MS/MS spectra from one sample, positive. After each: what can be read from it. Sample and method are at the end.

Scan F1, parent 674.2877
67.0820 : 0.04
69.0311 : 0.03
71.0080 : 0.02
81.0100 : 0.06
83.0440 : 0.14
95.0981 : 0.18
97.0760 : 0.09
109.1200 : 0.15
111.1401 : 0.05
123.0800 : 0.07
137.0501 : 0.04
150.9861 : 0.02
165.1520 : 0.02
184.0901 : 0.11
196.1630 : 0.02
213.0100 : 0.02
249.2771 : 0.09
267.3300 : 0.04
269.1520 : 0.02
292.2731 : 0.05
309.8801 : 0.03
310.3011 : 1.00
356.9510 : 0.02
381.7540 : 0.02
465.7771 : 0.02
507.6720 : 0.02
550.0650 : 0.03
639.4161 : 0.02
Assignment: No confident match or formula. Eluted at 18.3 min.

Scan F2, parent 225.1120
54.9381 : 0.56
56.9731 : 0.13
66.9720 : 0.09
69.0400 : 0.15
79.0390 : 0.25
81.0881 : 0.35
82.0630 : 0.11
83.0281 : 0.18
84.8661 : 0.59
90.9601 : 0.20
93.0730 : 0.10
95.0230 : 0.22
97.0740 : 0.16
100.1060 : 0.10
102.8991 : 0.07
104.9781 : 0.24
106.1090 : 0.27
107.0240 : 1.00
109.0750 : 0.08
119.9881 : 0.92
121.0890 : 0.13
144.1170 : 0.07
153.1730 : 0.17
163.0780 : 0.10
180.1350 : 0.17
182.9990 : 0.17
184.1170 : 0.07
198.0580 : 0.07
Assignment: The ion is C12H17O4+. A better scan would help confirm this. Much of the strong signal is not assigned to this ion. Eluted at 18.2 min.

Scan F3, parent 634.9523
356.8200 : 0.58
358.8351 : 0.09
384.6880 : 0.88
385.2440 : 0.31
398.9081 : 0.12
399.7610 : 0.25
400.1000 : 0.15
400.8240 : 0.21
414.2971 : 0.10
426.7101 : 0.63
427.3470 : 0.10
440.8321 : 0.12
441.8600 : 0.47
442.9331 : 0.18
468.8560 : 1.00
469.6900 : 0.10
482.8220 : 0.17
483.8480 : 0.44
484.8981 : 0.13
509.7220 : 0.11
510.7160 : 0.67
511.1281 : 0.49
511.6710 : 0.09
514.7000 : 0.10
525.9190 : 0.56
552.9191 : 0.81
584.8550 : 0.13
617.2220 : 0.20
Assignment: Reads as inorganic or metal-containing ion. Confidence 0.65. Eluted at 18.2 min.

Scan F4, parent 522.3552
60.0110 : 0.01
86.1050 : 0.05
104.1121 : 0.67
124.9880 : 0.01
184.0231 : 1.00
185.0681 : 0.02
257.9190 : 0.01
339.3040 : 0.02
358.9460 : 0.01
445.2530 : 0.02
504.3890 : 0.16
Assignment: Ion formula probably C26H53NO7P+. Eluted at 18.2 min.

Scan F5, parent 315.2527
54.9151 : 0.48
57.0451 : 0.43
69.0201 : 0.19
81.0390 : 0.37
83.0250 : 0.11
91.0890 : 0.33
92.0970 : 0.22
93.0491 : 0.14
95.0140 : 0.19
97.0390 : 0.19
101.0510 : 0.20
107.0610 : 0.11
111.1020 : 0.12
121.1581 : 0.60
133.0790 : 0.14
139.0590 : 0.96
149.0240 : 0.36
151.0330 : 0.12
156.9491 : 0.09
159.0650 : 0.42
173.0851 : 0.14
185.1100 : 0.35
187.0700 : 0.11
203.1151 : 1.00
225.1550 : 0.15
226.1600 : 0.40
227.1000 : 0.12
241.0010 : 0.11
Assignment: The ion is C18H35O4+. A better scan would help confirm this. Much of the strong signal is not assigned to this ion. Eluted at 18.2 min.

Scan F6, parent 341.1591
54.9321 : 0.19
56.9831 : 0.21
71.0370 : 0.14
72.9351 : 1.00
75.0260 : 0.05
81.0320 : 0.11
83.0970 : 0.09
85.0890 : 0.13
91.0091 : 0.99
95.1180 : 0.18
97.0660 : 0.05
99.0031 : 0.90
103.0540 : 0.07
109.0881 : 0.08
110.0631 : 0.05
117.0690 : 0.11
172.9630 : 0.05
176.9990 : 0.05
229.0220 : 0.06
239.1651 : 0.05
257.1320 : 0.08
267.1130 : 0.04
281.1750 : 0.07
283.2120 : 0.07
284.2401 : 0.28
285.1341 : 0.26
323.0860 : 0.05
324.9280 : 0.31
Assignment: Not annotated. Eluted at 18.2 min.

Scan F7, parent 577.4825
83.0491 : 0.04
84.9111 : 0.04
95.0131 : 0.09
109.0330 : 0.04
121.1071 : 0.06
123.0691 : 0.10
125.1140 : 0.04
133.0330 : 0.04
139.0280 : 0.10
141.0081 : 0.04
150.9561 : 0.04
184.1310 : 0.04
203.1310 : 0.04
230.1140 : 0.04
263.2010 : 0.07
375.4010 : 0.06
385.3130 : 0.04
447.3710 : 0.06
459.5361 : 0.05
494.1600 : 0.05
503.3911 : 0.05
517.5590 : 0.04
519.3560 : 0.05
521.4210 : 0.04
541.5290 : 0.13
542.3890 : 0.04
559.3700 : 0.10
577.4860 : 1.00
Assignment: Unassigned. Eluted at 18.2 min.

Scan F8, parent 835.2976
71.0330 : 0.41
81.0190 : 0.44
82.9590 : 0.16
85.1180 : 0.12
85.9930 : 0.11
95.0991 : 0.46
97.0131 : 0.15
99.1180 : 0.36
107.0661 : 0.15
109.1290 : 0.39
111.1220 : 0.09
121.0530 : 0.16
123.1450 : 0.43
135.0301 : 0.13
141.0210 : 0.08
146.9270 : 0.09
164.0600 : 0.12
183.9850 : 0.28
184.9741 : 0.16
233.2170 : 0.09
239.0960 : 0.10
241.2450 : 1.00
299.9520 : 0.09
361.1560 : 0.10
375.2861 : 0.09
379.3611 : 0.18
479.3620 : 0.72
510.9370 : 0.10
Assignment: Unknown. Eluted at 18.2 min.

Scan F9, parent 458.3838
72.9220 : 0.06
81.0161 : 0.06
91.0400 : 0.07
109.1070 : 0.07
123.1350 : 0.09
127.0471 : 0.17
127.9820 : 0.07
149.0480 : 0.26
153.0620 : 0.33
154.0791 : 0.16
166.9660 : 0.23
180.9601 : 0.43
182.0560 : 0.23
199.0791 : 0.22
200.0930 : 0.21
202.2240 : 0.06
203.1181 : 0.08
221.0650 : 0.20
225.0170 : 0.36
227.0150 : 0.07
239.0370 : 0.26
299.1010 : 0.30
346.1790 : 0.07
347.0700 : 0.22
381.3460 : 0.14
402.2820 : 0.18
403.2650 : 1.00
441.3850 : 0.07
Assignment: The ion is C26H52NO5+. A better scan would help confirm this. Much of the strong signal is not assigned to this ion. Eluted at 18.3 min.

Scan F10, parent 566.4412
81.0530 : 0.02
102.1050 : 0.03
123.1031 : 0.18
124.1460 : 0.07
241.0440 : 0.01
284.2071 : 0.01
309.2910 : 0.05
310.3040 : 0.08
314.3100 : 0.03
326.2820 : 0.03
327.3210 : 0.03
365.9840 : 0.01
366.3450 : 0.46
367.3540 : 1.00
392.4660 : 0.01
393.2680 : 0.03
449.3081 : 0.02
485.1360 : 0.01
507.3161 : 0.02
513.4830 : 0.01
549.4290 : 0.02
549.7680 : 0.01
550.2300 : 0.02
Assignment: Ion formula probably C33H60NO6+. A better scan would help confirm this. Eluted at 18.2 min.

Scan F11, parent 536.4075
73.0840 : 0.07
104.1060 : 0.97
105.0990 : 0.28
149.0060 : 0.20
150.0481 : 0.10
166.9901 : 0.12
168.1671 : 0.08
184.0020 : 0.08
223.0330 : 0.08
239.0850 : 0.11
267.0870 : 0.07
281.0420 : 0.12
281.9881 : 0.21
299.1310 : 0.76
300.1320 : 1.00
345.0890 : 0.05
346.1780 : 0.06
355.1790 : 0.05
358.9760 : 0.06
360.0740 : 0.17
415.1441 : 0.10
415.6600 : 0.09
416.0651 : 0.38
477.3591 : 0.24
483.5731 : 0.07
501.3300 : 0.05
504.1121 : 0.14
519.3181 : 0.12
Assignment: Ion formula probably C28H59NO6P+. Much of the strong signal is not assigned to this ion. Eluted at 18.2 min.

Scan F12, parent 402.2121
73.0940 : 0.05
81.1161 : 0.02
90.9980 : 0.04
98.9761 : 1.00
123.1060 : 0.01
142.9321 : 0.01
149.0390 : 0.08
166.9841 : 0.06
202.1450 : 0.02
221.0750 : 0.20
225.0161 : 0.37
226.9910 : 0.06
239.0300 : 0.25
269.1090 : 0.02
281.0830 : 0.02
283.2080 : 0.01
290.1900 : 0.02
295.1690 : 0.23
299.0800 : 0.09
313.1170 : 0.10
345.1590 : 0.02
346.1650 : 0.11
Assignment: Reads as siloxane background ion. A better scan would help confirm this. Confidence 0.93. Eluted at 18.3 min.

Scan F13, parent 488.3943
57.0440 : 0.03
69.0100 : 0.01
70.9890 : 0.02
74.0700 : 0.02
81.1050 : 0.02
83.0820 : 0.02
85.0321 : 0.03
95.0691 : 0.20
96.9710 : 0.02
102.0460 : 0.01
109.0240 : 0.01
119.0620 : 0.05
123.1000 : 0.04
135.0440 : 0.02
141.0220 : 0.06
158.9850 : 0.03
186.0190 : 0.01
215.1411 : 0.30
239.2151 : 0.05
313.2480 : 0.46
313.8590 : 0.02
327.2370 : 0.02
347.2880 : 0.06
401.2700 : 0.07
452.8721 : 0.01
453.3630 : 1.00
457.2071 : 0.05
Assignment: The ion is C27H54NO6+. A better scan would help confirm this. Eluted at 18.2 min.

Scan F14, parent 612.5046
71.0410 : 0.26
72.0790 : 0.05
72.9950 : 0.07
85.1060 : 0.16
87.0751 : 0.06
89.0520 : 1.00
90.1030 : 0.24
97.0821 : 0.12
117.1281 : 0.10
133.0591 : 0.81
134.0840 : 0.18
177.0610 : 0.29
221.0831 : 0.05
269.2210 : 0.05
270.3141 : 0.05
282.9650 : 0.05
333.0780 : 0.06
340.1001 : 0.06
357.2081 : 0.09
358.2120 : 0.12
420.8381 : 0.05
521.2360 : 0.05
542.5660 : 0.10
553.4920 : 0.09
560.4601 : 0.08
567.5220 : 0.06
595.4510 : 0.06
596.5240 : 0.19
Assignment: The ion is C32H70NO9+. A better scan would help confirm this. Much of the strong signal is not assigned to this ion. Eluted at 18.2 min.

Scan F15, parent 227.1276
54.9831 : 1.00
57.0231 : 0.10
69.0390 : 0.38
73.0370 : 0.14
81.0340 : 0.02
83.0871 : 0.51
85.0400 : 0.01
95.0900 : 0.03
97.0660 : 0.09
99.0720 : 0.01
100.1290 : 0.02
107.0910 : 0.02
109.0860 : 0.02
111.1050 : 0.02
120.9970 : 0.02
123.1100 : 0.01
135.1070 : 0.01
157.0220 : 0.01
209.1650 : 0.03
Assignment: The ion is C12H19O4+. A better scan would help confirm this. Much of the strong signal is not assigned to this ion. Eluted at 18.3 min.

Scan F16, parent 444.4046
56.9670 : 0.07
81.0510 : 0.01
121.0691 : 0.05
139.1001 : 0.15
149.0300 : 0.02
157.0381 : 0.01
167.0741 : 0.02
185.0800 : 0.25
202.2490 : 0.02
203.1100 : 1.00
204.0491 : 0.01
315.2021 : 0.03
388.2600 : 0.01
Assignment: The ion is C26H54NO4+. A better scan would help confirm this. Much of the strong signal is not assigned to this ion. Eluted at 18.3 min.

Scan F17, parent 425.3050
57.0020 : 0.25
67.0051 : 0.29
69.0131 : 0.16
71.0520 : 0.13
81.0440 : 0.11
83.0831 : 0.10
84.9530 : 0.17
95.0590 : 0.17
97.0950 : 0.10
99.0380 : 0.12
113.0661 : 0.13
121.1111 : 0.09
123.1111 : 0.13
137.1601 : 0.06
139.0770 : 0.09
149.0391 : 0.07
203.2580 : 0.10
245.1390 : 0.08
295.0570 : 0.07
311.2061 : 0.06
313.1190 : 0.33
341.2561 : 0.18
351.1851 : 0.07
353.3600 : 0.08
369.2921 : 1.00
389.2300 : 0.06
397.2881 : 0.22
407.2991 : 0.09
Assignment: Ion formula probably C28H41O3+. A better scan would help confirm this. Much of the strong signal is not assigned to this ion. Eluted at 18.2 min.

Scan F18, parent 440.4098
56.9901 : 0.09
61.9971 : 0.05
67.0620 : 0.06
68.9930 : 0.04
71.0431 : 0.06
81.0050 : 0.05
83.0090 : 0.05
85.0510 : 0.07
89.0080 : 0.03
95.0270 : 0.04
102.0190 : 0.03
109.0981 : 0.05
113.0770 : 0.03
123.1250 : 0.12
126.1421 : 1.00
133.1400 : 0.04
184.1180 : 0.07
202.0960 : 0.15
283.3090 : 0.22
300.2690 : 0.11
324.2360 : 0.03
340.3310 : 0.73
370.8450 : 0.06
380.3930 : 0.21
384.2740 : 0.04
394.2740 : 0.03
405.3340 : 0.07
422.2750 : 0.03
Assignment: Ion formula probably C27H54NO3+. Eluted at 18.3 min.

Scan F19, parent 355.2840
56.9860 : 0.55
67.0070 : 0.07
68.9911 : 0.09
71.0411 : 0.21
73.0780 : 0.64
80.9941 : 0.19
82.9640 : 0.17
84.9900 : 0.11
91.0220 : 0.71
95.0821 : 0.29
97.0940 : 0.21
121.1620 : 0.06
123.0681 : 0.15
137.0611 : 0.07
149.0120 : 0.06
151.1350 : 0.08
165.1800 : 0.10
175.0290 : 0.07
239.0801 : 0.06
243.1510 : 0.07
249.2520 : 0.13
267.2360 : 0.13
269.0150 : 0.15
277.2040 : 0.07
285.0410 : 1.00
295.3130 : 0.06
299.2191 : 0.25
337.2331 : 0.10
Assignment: The ion is C21H39O4+. A better scan would help confirm this. Much of the strong signal is not assigned to this ion. Eluted at 18.2 min.

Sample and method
Organism or sample type: Homo sapiens
Acquired on: Orbitrap Eclipse
Method: MS/MS in quadrupole linear ion trap
Material: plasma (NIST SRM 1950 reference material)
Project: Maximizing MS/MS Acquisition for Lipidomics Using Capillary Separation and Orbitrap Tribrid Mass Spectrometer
